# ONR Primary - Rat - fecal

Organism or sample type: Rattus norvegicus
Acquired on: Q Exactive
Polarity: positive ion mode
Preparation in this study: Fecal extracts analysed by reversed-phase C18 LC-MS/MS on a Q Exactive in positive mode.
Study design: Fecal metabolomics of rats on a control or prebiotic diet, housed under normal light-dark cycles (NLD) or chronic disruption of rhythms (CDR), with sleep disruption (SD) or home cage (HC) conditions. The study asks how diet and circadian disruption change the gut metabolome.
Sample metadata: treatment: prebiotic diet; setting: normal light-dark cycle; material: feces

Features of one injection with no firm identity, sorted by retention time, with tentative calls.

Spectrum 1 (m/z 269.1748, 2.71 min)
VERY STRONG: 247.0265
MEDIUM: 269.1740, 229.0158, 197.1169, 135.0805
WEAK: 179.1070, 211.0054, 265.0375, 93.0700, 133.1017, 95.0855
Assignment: Tentative composition C15H25O4+. Another ion of the same compound would help confirm this. Much of the strong signal is not assigned to this ion.

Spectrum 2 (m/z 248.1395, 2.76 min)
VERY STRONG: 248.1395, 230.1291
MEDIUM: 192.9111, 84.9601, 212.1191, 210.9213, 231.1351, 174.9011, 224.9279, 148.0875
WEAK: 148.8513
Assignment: Neutral losses: H2O to 230.1291, 2 H2O to 212.1191. Ranked ion formulas (unconfirmed): C13H18N3O2+ (score 0.82, explains 40%). The first would be C13H17N3O2 as [M+H]+. Assuming C13H18N3O2+: assigned ions: 230.1291 C13H16N3O+, 212.1191 C13H14N3+, 148.0875 C8H10N3+. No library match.

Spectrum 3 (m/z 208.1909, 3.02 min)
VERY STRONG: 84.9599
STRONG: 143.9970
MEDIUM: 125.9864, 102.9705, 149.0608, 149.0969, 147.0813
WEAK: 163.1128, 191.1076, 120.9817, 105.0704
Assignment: Tentative composition C10H26NO3+. This spectrum alone may not be enough to confirm it. Much of the strong signal is not assigned to this ion.

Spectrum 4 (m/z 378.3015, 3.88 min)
VERY STRONG: 378.3010 [C23H40NO3+ (precursor)]
STRONG: 91.0544 [C7H7+]
MEDIUM: 286.2382 [C16H32NO3+ loss of C7H8], 58.0657 [C3H8N+]
WEAK: 270.2437 [C16H32NO2+], 81.0702 [C6H9+], 109.1012 [C8H13+], 236.0928, 324.0922, 119.0855 [C9H11+], 133.1012 [C10H13+], 95.0858 [C7H11+], 252.1873, 215.1794 [C16H23+], 320.8493, 60.0286, 120.8339, 84.9983, 54.0024
Assignment: Likely formula C23H40NO3 ([M]+, ion C23H40NO3+). (p = 0.72).
Candidates for C23H40NO3 [M]+, with the chance of each: 17% C[N+](C)(CCCCCCCCCCCCC(O)C(=O)O)Cc1ccccc1 (in silico); 83% other

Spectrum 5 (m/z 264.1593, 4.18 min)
VERY STRONG: 264.1598 [C15H22NO3+ (precursor)], 208.0974 [C11H14NO3+ loss of C4H8]
STRONG: 100.0759 [C5H10NO+]
WEAK: 164.0702 [C9H10NO2+], 165.0905 [C10H13O2+ loss of C5H9NO], 107.0861 [C8H11+], 57.0703 [C4H9+], 149.0963 [C10H13O+], 109.1013, 209.1004, 119.0859, 121.1014, 108.8714, 95.0858
Assignment: Tentative composition C15H22NO3+. This scan alone may not settle the call. (p = 0.85)

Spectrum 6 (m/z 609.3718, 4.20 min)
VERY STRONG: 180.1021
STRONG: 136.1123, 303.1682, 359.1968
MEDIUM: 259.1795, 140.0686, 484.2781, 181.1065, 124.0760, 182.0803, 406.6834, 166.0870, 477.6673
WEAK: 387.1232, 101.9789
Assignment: Low-mass fragments fit 166.0870 C9H12NO2+, 136.1123 C9H14N+, 124.0760 C7H10NO+. No formula scored well. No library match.

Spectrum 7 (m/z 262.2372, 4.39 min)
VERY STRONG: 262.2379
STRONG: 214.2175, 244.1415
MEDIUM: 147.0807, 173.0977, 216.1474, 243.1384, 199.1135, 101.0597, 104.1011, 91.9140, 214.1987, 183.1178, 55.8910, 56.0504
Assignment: Ion formula C14H32NO3+; adduct and structure open. This scan alone may not settle the call.

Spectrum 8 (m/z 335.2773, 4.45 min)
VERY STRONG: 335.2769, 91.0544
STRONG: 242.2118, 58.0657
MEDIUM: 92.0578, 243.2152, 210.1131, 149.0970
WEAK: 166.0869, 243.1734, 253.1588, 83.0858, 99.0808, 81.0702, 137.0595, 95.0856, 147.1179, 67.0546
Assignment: Likely formula C21H36NO2 ([M]+, ion C21H36NO2+). The selected precursor is its M+1 isotope peak. (p = 0.79)

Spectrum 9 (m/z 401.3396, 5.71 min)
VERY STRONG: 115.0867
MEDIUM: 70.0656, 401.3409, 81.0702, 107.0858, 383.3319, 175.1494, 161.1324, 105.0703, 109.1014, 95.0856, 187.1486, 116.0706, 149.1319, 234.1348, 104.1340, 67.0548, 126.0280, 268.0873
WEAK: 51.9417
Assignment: Low-mass fragments fit 161.1324 C12H17+, 116.0706 C5H10NO2+, 115.0867 C5H11N2O+, 109.1014 C8H13+, 107.0858 C8H11+, 105.0703 C8H9+, 95.0856 C7H11+, 81.0702 C6H9+, 70.0656 C4H8N+, 67.0548 C5H7+. Commonly read as 70.0656 (proline immonium), though other structures fit. No formula scored well. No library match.

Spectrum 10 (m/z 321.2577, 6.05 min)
VERY STRONG: 321.2585 [C24H33+ (precursor)]
MEDIUM: 211.1498, 159.1179 [C12H15+], 265.1967 [C20H25+ loss of C4H8], 81.0703 [C6H9+]
WEAK: 145.1019 [C11H13+], 105.0703 [C8H9+], 131.0861 [C10H11+], 279.2117 [C21H27+ loss of C3H6], 121.1021 [C9H13+], 95.0862 [C7H11+], 149.1337 [C11H17+], 173.1342, 147.1171 [C11H15+], 199.1489 [C15H19+], 239.1808 [C18H23+ loss of C6H10], 109.1016 [C8H13+], 123.1176 [C9H15+], 197.1335 [C15H17+], 227.1808 [C17H23+ loss of C7H10], 185.1314, 95.0500, 79.0550 [C6H7+]
Assignment: Tentative composition C24H33+. (p = 0.87).
Candidates for C24H36O2 [M+H-2H2O]+, with the chance of each: 30% CC12CCC(O)CC1=CC(O)C1C2CCC2(C)C(C3=CCCC3)CCC12; 7% CC#CC(C)(O)C1CCC2C3CC=C4CC(O)CCC4(C)C3CCC21C; 7% CC12CCC(C3=CCCC3)CC1=CC(O)C1C2CCC2(C)C(O)CCC12; 4% C=CCC1(O)CC2C3CC=C4CC(O)CCC4(C)C3CCC2(C)C1=CC; 52% other

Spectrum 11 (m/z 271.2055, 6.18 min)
VERY STRONG: 271.2061 [C19H27O+ (precursor)], 109.1015 [C8H13+]
MEDIUM: 189.1274 [C13H17O+ loss of C6H10], 248.8994, 175.1475 [C13H19+ loss of C6H8O], 215.1469, 226.8788, 234.8091, 90.0554, 99.9081
Assignment: Ion formula C19H27O+; adduct and structure open. This scan alone may not settle the call. (p = 0.97).
Candidates, with the chance of each: 6% CC(C)=CCCC1(C)CCCC2(C)C(=O)C(C=O)=CCC12 as [M+H-H2O]+; 4% CC(C=CC=C(C)C=CC1=C(C)CCCC1C)=CC=O as [M+H]+; 90% other

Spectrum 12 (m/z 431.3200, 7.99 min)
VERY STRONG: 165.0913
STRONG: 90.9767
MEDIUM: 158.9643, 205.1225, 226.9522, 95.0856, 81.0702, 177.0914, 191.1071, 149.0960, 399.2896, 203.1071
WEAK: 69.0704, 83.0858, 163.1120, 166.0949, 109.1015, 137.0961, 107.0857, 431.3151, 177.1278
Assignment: Low-mass fragments fit 95.0856 C7H11+, 81.0702 C6H9+. No formula scored well. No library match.

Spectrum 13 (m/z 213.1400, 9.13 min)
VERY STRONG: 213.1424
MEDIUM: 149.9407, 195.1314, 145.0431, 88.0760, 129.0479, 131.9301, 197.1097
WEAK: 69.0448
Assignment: Low-mass fragments fit 69.0448 C3H5N2+. No formula scored well. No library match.

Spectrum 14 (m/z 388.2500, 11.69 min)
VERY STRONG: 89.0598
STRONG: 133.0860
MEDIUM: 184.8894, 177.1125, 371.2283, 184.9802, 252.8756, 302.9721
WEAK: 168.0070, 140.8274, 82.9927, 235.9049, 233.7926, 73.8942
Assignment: Low-mass fragments fit 133.0860 C6H13O3+, 89.0598 C4H9O2+. Commonly read as 133.0860 (polyethylene glycol unit), 89.0598 (polyethylene glycol unit), though other structures fit. No formula scored well. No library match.
